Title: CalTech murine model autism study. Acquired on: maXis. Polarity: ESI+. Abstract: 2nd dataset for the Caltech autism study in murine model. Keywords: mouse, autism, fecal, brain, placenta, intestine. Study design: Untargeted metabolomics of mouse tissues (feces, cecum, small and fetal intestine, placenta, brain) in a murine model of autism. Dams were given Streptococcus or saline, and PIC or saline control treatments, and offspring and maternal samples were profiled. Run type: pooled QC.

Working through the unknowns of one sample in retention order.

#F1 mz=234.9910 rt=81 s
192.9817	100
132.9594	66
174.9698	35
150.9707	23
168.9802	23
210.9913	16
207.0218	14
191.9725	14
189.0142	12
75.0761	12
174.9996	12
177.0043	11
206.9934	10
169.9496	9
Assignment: Precursor loses C2H4O2 to 174.9698. Candidate ion formulas, none certain: C7H9O5P2+ 0.09. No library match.

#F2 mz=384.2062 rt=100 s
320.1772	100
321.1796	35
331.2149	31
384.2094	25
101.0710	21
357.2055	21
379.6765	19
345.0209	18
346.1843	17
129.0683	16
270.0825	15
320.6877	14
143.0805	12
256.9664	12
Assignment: No formula scored well. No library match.

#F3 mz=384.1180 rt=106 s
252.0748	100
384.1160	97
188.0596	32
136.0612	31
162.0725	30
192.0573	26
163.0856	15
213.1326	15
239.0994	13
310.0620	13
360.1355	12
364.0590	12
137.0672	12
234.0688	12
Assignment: The ion is C14H18N5O8+. This scan alone may not settle the call.

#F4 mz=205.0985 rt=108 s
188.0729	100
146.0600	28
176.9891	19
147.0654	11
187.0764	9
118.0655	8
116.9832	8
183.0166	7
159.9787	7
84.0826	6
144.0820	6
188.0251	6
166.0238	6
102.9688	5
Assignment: Ion C11H13N2O2+, likely [M+H]+ of C11H12N2O2; structure open.

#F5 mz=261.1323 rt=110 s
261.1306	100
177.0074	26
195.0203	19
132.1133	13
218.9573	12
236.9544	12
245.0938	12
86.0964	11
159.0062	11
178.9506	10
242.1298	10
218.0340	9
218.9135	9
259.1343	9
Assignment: No formula scored well. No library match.

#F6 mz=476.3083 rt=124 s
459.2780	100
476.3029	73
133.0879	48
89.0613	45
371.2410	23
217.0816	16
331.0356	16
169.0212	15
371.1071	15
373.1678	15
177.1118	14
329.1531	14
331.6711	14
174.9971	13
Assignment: Tentative composition C20H46NO11+.

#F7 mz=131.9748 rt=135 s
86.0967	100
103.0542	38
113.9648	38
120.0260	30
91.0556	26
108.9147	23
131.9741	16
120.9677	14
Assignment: Precursor loses H2O to 113.9648. No formula scored well. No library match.

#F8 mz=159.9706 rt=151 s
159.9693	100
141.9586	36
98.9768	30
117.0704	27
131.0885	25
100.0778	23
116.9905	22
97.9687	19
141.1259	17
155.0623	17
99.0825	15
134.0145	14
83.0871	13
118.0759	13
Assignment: No formula scored well. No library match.
